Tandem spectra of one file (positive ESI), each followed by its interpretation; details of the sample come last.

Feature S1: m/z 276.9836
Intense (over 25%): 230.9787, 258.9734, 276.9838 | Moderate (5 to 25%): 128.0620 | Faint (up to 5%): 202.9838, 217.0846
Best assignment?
Reads as inorganic or metal-containing ion. tR 308 s.

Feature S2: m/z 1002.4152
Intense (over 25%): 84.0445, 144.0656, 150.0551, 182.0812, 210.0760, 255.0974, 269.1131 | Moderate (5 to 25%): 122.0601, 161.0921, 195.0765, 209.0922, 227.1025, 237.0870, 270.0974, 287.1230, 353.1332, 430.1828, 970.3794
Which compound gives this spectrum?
Low-mass fragments fit 161.0921 C6H13N2O3+, 144.0656 C6H10NO3+, 122.0601 C7H8NO+, 84.0445 C4H6NO+. No confident formula. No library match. tR 310 s.

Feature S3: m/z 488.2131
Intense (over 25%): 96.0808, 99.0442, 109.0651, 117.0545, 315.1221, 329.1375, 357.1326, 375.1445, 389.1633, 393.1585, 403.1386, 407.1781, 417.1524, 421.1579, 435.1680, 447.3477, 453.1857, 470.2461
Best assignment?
Tentative composition C22H34NO11+. tR 310 s.
Annotated peaks: m/z 99.0442 C5H7O2+; m/z 109.0651 C7H9O+; m/z 117.0545 C5H9O3+; m/z 329.1375 C19H21O5+; m/z 357.1326 C20H21O6+; m/z 375.1445 C20H23O7+; m/z 403.1386 C21H23O8+; m/z 407.1781 C17H29NO10+•; m/z 421.1579 C17H27NO11+•

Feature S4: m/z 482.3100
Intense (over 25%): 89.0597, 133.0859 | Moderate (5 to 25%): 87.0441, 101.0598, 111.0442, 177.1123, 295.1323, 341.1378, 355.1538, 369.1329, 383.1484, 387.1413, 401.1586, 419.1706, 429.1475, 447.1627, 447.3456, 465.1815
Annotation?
Low-mass fragments fit 133.0859 C6H13O3+, 111.0442 C6H7O2+, 101.0598 C5H9O2+, 89.0597 C4H9O2+, 87.0441 C4H7O2+. No confident formula. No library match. tR 311 s.

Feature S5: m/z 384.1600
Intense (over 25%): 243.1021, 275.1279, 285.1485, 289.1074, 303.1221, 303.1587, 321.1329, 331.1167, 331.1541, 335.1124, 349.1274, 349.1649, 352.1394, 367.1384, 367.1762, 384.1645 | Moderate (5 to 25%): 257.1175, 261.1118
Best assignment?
Reads as calcium adduct ion (CaC13H32N2O6S+). tR 311 s.

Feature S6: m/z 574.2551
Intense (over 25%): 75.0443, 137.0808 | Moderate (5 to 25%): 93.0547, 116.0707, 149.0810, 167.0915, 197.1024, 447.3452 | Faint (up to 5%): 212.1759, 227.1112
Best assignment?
Low-mass fragments fit 167.0915 C6H15O5+, 149.0810 C6H13O4+, 137.0808 C5H13O4+, 116.0707 C5H10NO2+, 93.0547 C3H9O3+, 75.0443 C3H7O2+. Candidate ion formulas, none certain: C32H36N3O7+, score 0.19. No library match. tR 312 s.

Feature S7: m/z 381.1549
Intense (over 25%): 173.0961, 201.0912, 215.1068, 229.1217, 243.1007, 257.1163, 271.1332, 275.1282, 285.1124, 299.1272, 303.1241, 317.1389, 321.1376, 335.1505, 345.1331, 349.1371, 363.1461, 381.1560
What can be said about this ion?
C19H25O8+; most likely C19H24O8 as [M+H]+. No structure assigned. tR 313 s.
Annotated peaks: m/z 173.0961 C12H13O+; m/z 201.0912 C13H13O2+; m/z 215.1068 C14H15O2+; m/z 229.1217 C15H17O2+; m/z 243.1007 C15H15O3+; m/z 257.1163 C16H17O3+; m/z 271.1332 C17H19O3+; m/z 275.1282 C16H19O4+; m/z 285.1124 C17H17O4+; m/z 299.1272 C18H19O4+; m/z 317.1389 C18H21O5+; m/z 345.1331 C19H21O6+; m/z 381.1560 C19H25O8+ (precursor)

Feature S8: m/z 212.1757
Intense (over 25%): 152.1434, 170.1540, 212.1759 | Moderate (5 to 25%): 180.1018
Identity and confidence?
C11H22N3O+; most likely C11H21N3O as [M+H]+. No structure assigned. tR 313 s.
Annotated peaks: m/z 152.1434 C10H18N+; m/z 170.1540 C10H20NO+; m/z 212.1759 C11H22N3O+ (precursor)

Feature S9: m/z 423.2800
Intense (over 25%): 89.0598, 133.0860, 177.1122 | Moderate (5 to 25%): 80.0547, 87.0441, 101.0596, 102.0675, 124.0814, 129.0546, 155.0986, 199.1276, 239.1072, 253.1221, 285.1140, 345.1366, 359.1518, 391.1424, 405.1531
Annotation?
Low-mass fragments fit 133.0860 C6H13O3+, 129.0546 C6H9O3+, 101.0596 C5H9O2+, 89.0598 C4H9O2+, 87.0441 C4H7O2+. No confident formula. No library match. tR 314 s.

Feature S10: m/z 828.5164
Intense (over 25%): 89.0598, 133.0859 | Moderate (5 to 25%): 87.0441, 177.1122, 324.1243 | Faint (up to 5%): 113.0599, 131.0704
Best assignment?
[M+NH4]+ of C36H74O19; best candidate, uncertain: OCCOCCOCCOCCOCCOCCOCCOCCOCCOCCOCCOCCOCCOCCOCCOCCOCCOCCO. Class: Organooxygen compounds. tR 314 s.
Annotated peaks: m/z 87.0441 C4H7O2+; m/z 89.0598 C4H9O2+; m/z 131.0704 C6H11O3+; m/z 133.0859 C6H13O3+; m/z 177.1122 C8H17O4+; m/z 324.1243 C19H18NO4+
Candidates for C36H74O19 [M+NH4]+, with the chance of each: OCCOCCOCCOCCOCCOCCOCCOCCOCCOCCOCCOCCOCCOCCOCCOCCOCCOCCO, p=0.69; other, p=0.31

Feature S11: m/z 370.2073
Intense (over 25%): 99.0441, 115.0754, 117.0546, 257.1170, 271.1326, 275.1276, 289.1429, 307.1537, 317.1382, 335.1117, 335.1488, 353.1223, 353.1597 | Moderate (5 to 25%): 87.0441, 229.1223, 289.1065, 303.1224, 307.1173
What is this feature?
Ion formula C15H32NO9+; adduct and structure open. A better scan would help confirm this. Much of the strong signal is not assigned to this ion. tR 314 s.

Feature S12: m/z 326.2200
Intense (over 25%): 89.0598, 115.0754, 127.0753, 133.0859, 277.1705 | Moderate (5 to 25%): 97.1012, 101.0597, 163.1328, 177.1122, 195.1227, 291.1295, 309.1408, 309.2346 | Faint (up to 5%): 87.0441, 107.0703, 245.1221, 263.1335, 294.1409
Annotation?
Low-mass fragments fit 163.1328 C8H19O3+, 133.0859 C6H13O3+, 115.0754 C6H11O2+, 101.0597 C5H9O2+, 97.1012 C7H13+, 89.0598 C4H9O2+. No confident formula. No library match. tR 316 s.

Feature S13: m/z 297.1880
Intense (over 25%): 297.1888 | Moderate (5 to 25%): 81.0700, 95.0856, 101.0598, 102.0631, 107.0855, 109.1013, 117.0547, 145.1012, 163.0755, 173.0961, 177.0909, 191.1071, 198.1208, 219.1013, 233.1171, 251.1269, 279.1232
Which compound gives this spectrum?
Low-mass fragments fit 109.1013 C8H13+, 107.0855 C8H11+, 101.0598 C5H9O2+, 95.0856 C7H11+, 81.0700 C6H9+. No confident formula. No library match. tR 319 s.

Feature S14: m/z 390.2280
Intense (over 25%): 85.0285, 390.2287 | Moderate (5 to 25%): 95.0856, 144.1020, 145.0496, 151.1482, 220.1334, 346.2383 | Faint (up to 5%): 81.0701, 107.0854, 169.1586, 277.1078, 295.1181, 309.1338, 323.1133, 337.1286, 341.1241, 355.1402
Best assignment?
Tentative composition C22H32NO5+. tR 320 s.
Annotated peaks: m/z 81.0701 C6H9+; m/z 85.0285 C4H5O2+; m/z 95.0856 C7H11+; m/z 107.0854 C8H11+; m/z 144.1020 C7H14NO2+; m/z 145.0496 C6H9O4+; m/z 151.1482 C11H19+; m/z 169.1586 C11H21O+; m/z 220.1334 C13H18NO2+; m/z 346.2383 C21H32NO3+; m/z 390.2287 C22H32NO5+ (precursor)

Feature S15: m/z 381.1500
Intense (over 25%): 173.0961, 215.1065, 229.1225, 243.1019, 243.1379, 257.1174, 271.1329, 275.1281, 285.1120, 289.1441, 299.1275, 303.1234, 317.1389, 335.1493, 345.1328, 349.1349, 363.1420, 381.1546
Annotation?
Reads as calcium adduct ion (CaC14H31NO6S+). tR 322 s.

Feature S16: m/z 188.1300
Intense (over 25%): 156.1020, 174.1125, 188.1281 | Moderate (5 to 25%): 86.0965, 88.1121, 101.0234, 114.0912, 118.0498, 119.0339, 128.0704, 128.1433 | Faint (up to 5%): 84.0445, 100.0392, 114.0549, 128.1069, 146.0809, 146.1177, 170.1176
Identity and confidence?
Low-mass fragments fit 174.1125 C8H16NO3+, 156.1020 C8H14NO2+, 128.1433 C8H18N+, 128.1069 C7H14NO+, 118.0498 C4H8NO3+, 114.0912 C6H12NO+, 101.0234 C4H5O3+, 100.0392 C4H6NO2+, 88.1121 C5H14N+, 86.0965 C5H12N+. No confident formula. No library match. tR 323 s.

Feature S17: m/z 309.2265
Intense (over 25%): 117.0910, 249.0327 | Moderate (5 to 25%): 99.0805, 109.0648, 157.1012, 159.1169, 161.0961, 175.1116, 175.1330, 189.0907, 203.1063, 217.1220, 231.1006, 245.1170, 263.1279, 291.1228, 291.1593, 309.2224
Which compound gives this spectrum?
[M+H]+ of C15H32O6; a weak lead is PPG (5), CC(O)COC(C)COC(C)COC(C)COC(C)CO or something close to it. tR 324 s.
Annotated peaks: m/z 99.0805 C6H11O+; m/z 109.0648 C7H9O+; m/z 117.0910 C6H13O2+; m/z 157.1012 C12H13+; m/z 159.1169 C12H15+; m/z 161.0961 C11H13O+; m/z 175.1330 C9H19O3+

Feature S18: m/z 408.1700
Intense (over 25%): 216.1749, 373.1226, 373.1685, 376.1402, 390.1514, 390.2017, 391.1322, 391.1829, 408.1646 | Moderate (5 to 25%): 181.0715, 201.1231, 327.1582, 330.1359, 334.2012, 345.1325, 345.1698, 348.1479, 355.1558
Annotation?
Neutral losses: C2H4O2 to 348.1479. No confident formula. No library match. tR 326 s.

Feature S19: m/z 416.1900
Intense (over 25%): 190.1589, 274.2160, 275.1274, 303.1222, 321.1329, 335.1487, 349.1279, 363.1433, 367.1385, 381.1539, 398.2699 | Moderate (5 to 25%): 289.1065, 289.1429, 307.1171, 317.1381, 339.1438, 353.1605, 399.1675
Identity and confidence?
Ion formula C19H30NO9+; adduct and structure open. tR 326 s.
Annotated peaks: m/z 190.1589 C13H20N+; m/z 275.1274 C16H19O4+; m/z 289.1065 C16H17O5+; m/z 289.1429 C17H21O4+; m/z 303.1222 C17H19O5+; m/z 307.1171 C16H19O6+; m/z 317.1381 C18H21O5+; m/z 321.1329 C17H21O6+; m/z 335.1487 C18H23O6+; m/z 339.1438 C17H23O7+; m/z 349.1279 C18H21O7+; m/z 353.1605 C18H25O7+; m/z 363.1433 C19H23O7+; m/z 367.1385 C18H23O8+; m/z 381.1539 C19H25O8+

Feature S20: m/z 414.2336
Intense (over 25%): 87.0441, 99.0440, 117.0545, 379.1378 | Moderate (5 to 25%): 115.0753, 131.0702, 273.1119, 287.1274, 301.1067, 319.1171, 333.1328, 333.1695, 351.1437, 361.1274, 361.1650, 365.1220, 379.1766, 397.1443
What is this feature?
C17H36NO10+; most likely C17H32O10 as [M+NH4]+. No structure assigned. A better scan would help confirm this. tR 327 s.
Annotated peaks: m/z 87.0441 C4H7O2+; m/z 99.0440 C5H7O2+; m/z 115.0753 C6H11O2+; m/z 117.0545 C5H9O3+; m/z 131.0702 C6H11O3+

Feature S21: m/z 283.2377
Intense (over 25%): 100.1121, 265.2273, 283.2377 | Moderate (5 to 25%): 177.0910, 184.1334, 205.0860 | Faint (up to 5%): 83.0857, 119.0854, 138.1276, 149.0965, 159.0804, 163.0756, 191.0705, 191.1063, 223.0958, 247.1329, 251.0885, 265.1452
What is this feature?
C16H31N2O2+; most likely C16H30N2O2 as [M+H]+. No structure assigned. A better scan would help confirm this. tR 329 s.
Annotated peaks: m/z 83.0857 C6H11+; m/z 100.1121 C6H14N+; m/z 119.0854 C9H11+; m/z 138.1276 C9H16N+; m/z 149.0965 C10H13O+; m/z 184.1334 C10H18NO2+; m/z 265.2273 C16H29N2O+; m/z 283.2377 C16H31N2O2+ (precursor)
Candidates for C16H30N2O2 [M+H]+, with the chance of each: 1,8-diazacyclooctadecane-9,18-dione, O=C1CCCCCCCCC(=O)NCCCCCCN1, p=0.41; other, p=0.59

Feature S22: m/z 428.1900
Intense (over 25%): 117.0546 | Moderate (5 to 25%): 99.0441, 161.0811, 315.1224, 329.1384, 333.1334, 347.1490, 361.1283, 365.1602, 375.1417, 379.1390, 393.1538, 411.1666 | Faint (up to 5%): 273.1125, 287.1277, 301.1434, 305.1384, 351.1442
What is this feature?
C20H30NO9+; most likely C20H26O9 as [M+NH4]+. No structure assigned. tR 331 s.
Annotated peaks: m/z 99.0441 C5H7O2+; m/z 117.0546 C5H9O3+; m/z 161.0811 C7H13O4+; m/z 287.1277 C17H19O4+; m/z 301.1434 C18H21O4+; m/z 315.1224 C18H19O5+; m/z 329.1384 C19H21O5+; m/z 333.1334 C18H21O6+; m/z 347.1490 C19H23O6+; m/z 351.1442 C18H23O7+; m/z 361.1283 C19H21O7+; m/z 365.1602 C19H25O7+; m/z 379.1390 C19H23O8+; m/z 393.1538 C20H25O8+; m/z 411.1666 C20H27O9+

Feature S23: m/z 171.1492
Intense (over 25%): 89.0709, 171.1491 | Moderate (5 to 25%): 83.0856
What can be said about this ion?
C9H19N2O+; most likely C9H18N2O as [M+H]+. No structure assigned. tR 332 s.
Annotated peaks: m/z 83.0856 C6H11+; m/z 89.0709 C3H9N2O+; m/z 171.1491 C9H19N2O+ (precursor)
Candidates for C9H18N2O [M+H]+, with the chance of each: 2-amino-N-cyclohexylpropanamide, CC(N)C(=O)NC1CCCCC1, p=0.08; 2-(methylamino)-N-(1-methylcyclopentyl)acetamide, CNCC(=O)NC1(C)CCCC1, p=0.04; 1-Cyclohexyl-3-ethylurea, CCNC(=O)NC1CCCCC1, p=0.04; other, p=0.84

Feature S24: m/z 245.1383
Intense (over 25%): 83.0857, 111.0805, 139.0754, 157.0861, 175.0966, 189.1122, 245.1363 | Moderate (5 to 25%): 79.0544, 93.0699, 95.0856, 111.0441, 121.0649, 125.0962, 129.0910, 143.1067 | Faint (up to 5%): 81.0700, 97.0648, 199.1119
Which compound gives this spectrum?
C12H21O5+; most likely C12H20O5 as [M+H]+. No structure assigned. tR 333 s.
Annotated peaks: m/z 79.0544 C6H7+; m/z 81.0700 C6H9+; m/z 83.0857 C6H11+; m/z 93.0699 C7H9+; m/z 95.0856 C7H11+; m/z 97.0648 C6H9O+; m/z 111.0441 C6H7O2+; m/z 111.0805 C7H11O+; m/z 121.0649 C8H9O+; m/z 125.0962 C8H13O+; m/z 129.0910 C7H13O2+; m/z 139.0754 C8H11O2+; m/z 143.1067 C8H15O2+; m/z 157.0861 C8H13O3+; m/z 175.0966 C8H15O4+; m/z 189.1122 C9H17O4+; m/z 245.1363 C12H21O5+ (precursor)

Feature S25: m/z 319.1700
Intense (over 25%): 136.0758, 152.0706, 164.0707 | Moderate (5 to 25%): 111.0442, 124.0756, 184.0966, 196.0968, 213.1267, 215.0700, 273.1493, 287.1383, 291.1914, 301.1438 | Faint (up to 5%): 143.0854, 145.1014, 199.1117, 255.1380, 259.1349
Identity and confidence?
Low-mass fragments fit 124.0756 C7H10NO+, 111.0442 C6H7O2+. No confident formula. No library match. tR 333 s.

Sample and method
Source given for the study: environmental samples
Mass spectrometer: Q Exactive
Setting: coral reef, Moorea
Material: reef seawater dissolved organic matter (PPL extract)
Extract: solid-phase extraction (PPL)
Title: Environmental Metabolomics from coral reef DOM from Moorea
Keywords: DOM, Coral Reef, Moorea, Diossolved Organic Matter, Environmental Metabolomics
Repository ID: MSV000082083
